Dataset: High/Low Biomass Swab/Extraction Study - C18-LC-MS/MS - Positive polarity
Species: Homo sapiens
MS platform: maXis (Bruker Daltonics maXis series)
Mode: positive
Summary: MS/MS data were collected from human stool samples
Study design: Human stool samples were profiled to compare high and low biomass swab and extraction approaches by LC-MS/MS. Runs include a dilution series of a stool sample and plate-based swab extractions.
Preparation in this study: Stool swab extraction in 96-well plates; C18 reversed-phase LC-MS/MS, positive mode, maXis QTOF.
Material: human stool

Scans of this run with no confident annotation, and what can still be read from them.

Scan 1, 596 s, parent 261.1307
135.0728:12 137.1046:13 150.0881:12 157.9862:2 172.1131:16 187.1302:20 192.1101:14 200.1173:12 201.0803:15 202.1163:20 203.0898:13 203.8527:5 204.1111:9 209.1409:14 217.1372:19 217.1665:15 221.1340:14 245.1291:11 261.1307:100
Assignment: Precursor loses C2H2O3 to 187.1302.

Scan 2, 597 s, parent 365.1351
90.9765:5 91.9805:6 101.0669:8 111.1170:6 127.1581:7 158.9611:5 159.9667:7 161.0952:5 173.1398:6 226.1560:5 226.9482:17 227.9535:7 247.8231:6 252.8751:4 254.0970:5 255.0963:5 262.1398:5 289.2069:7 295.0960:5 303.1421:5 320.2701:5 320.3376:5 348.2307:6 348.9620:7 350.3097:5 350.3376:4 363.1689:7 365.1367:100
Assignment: Tentative composition C20H22NaO5+. Another ion of the same compound would help confirm this.

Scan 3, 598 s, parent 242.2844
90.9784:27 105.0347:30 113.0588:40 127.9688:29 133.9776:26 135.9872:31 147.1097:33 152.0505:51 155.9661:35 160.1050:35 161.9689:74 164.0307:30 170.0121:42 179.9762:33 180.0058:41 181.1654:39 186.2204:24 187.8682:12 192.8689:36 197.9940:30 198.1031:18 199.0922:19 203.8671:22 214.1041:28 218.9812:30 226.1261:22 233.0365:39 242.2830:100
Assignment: Tentative composition C16H36N+. Some main peaks are unassigned, so the spectrum may be mixed.

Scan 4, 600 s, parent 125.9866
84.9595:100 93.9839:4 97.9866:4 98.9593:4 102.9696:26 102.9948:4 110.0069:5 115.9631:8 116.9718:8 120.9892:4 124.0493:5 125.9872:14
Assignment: Likely calcium adduct ion: CaC3H4NO2+.

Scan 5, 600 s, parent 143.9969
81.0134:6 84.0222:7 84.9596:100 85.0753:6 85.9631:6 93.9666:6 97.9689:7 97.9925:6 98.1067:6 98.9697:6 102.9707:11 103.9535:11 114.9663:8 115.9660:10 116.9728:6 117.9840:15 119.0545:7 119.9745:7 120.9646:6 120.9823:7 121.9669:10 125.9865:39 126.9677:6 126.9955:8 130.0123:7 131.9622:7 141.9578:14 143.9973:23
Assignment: Tentative formulas, best first: C3H8Cl2NO+ (36% of fragment height). Precursor loses H2O to 125.9865, C2H4 to 115.9660.
